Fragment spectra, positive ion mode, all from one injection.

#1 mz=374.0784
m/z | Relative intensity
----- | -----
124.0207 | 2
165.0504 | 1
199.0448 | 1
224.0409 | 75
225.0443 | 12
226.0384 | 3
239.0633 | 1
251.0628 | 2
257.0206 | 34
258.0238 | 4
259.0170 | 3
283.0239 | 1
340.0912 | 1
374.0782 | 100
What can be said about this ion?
C21H16N3S2+; most likely C21H15N3S2 as [M+H]+. No structure assigned. tR 457 s.
Peak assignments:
  m/z 374.0782 C21H16N3S2+ precursor
  m/z 257.0206 C13H9N2S2+
  m/z 224.0409 C13H8N2S+•

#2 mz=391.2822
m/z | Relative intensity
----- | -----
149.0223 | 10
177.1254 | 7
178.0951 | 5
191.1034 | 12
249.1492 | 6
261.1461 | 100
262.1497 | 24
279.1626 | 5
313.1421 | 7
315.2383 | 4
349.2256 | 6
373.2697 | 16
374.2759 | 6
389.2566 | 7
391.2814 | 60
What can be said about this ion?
C22H40NaO4+; most likely C22H40O4 as [M+Na]+. No structure assigned. tR 468 s.
Peak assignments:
  m/z 391.2814 C22H40NaO4+ precursor
  m/z 373.2697 C22H38NaO3+ loss of H2O
  m/z 261.1461 C14H22NaO3+
  m/z 191.1034 C10H16NaO2+
  m/z 177.1254 C10H18NaO+

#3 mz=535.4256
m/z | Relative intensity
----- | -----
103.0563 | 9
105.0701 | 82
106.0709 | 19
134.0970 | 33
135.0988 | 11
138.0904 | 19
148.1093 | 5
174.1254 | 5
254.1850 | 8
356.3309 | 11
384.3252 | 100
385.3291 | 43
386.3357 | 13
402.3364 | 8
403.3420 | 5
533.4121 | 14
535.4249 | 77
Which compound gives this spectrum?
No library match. No confident formula. Fragments with one fitting formula: 134.0970 C9H12N+, 105.0701 C8H9+. tR 469 s.

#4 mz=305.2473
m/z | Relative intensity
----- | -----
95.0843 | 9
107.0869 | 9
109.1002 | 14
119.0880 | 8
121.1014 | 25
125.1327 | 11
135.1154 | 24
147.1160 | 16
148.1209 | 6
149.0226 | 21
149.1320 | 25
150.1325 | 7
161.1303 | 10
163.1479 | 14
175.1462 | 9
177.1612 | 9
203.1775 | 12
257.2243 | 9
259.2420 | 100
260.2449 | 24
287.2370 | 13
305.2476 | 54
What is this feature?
A weak lead: FA 20:4, C20H32O2, [M+H]+. This scan alone may not settle the call. tR 471 s.
Peak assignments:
  m/z 305.2476 C20H33O2+ precursor
  m/z 287.2370 C20H31O+ loss of H2O
  m/z 259.2420 C19H31+ loss of CH2O2
  m/z 163.1479 C12H19+
  m/z 149.1320 C11H17+
  m/z 147.1160 C11H15+
  m/z 125.1327 C9H17+
  m/z 121.1014 C9H13+
  m/z 109.1002 C8H13+

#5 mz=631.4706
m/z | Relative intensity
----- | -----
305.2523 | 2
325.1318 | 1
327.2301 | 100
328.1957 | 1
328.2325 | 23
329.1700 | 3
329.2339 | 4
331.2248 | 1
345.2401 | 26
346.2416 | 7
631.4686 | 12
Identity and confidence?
Tentative composition C40H64NaO4+. tR 484 s.

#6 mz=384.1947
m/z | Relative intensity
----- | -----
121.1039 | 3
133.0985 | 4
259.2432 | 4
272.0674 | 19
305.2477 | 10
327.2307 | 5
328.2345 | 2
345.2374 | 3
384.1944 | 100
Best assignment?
Tentatively Octocrylene, CCCCC(CC)COC(=O)C(C#N)=C(c1ccccc1)c1ccccc1 (C24H27NO2, [M+Na]+). tR 487 s.

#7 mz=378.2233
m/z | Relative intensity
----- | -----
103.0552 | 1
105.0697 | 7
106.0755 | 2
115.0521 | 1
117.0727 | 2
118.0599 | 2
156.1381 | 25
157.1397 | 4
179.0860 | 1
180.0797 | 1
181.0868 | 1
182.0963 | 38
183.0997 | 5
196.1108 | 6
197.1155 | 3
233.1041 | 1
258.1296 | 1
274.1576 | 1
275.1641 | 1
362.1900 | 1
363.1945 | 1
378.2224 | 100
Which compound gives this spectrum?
Tentatively 4-(1-phenylethyl)-N-[4-(1-phenylethyl)phenyl]aniline, CC(c1ccccc1)c1ccc(Nc2ccc(C(C)c3ccccc3)cc2)cc1 (C28H27N, [M+H]+). This scan alone may not settle the call. tR 508 s.
Peak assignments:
  m/z 378.2224 C28H28N+ precursor
  m/z 196.1108 C14H14N+
  m/z 182.0963 C13H12N+
  m/z 105.0697 C8H9+
Candidates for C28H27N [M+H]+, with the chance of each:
  4-(1-phenylethyl)-N-[4-(1-phenylethyl)phenyl]aniline, CC(c1ccccc1)c1ccc(Nc2ccc(C(C)c3ccccc3)cc2)cc1: 0.59
  none of these: 0.41

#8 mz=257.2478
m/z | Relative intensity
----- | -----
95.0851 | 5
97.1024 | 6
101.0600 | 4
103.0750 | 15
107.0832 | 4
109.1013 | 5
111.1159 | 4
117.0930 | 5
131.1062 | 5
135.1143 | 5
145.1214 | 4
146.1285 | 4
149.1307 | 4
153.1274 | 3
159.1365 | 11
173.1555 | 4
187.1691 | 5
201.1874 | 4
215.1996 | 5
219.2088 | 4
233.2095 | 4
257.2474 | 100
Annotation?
Composition C16H33O2+; not identified further. This scan alone may not settle the call. tR 519 s.

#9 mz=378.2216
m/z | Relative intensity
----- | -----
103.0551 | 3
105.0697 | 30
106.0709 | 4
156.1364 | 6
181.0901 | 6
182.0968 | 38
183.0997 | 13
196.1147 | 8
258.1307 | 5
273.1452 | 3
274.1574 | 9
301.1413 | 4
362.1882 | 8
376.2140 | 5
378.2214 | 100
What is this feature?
C28H28N+; most likely C28H27N as [M+H]+. No structure assigned. This scan alone may not settle the call. tR 522 s.
Peak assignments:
  m/z 362.1882 C27H24N+ loss of CH4
  m/z 274.1574 C20H20N+
  m/z 182.0968 C13H12N+
  m/z 105.0697 C8H9+
  m/z 103.0551 C8H7+
Candidates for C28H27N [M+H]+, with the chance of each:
  4-(1-phenylethyl)-N-[4-(1-phenylethyl)phenyl]aniline, CC(c1ccccc1)c1ccc(Nc2ccc(C(C)c3ccccc3)cc2)cc1: 0.21
  2-(1-phenylethyl)-N-[2-(1-phenylethyl)phenyl]aniline, CC(c1ccccc1)c1ccccc1Nc1ccccc1C(C)c1ccccc1: 0.08
  3-(1-phenylethyl)-N-[3-(1-phenylethyl)phenyl]aniline, CC(c1ccccc1)c1cccc(Nc2cccc(C(C)c3ccccc3)c2)c1: 0.04
  none of these: 0.67

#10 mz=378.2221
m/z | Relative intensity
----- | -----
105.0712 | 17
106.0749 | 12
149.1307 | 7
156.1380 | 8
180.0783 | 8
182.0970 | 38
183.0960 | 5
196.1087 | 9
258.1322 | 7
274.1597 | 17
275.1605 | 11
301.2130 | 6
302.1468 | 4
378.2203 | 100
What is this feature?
Tentative composition C28H28N+. This scan alone may not settle the call. tR 523 s.

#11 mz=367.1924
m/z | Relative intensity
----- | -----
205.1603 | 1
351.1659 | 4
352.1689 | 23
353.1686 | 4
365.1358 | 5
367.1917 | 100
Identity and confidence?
C24H23N4+; most likely C24H22N4 as [M+H]+. No structure assigned. tR 526 s.
Peak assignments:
  m/z 367.1917 C24H23N4+ precursor
  m/z 352.1689 C23H20N4+•
Candidates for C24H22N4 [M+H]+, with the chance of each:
  Cc1cccc(-c2nc3ccc(-c4ccc5c(c4)nc(C)n5C)cc3n2C)c1: 0.07
  Cc1cccc(-c2nc3cc(-c4ccc5c(c4)nc(C)n5C)ccc3n2C)c1: 0.03
  none of these: 0.90

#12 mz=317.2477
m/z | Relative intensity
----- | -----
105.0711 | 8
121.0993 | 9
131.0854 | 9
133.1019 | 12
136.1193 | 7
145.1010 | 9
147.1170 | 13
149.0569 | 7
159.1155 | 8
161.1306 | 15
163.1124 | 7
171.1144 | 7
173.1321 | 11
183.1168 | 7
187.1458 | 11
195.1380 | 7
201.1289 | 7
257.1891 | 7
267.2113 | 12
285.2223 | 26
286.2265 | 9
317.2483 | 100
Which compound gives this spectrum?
A weak lead: FA 20:5 methyl ester, C21H32O2, [M+H]+. tR 531 s.
Peak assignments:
  m/z 317.2483 C21H33O2+ precursor
  m/z 285.2223 C20H29O+ loss of CH4O
  m/z 267.2113 C20H27+ loss of CH6O2
  m/z 257.1891 C18H25O+ loss of C3H8O
  m/z 195.1380 C12H19O2+
  m/z 173.1321 C13H17+
  m/z 163.1124 C11H15O+
  m/z 147.1170 C11H15+
  m/z 145.1010 C11H13+
  m/z 133.1019 C10H13+
  m/z 131.0854 C10H11+

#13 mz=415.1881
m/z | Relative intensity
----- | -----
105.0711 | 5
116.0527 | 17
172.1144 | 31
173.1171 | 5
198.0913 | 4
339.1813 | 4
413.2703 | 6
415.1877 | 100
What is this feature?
Tentative composition C18H36N2NaOS3+. Another ion of the same compound would help confirm this. tR 541 s.
Peak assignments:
  m/z 415.1877 C18H36N2NaOS3+ precursor
  m/z 172.1144 C9H18NS+
  m/z 116.0527 C5H10NS+

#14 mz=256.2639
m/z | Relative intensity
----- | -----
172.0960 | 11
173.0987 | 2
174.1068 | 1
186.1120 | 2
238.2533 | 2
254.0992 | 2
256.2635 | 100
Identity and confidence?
Tentative composition C16H34NO+. tR 546 s.

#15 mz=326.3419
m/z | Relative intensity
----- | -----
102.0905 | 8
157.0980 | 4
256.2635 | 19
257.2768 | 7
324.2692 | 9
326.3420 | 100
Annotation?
[M+H]+ of C21H43NO; probably amylamine-C16:0, CCCCCCCCCCCCCCCC(=O)NCCCCC or a near isomer. tR 578 s.
Peak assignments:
  m/z 326.3420 C21H44NO+ precursor
  m/z 256.2635 C16H34NO+ loss of C5H10
  m/z 102.0905 C5H12NO+
Candidates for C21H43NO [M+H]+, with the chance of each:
  amylamine-C16:0, CCCCCCCCCCCCCCCC(=O)NCCCCC: 0.40
  N-pentan-3-ylhexadecanamide, CCCCCCCCCCCCCCCC(=O)NC(CC)CC: 0.07
  N-(3-methylbutyl)hexadecanamide, CCCCCCCCCCCCCCCC(=O)NCCC(C)C: 0.04
  none of these: 0.49

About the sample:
Source: Cyanobacteria
Instrument: maXis
Data set: Cyanobacteria Plate 32 33 34
Keywords: cyanobacterial extracts
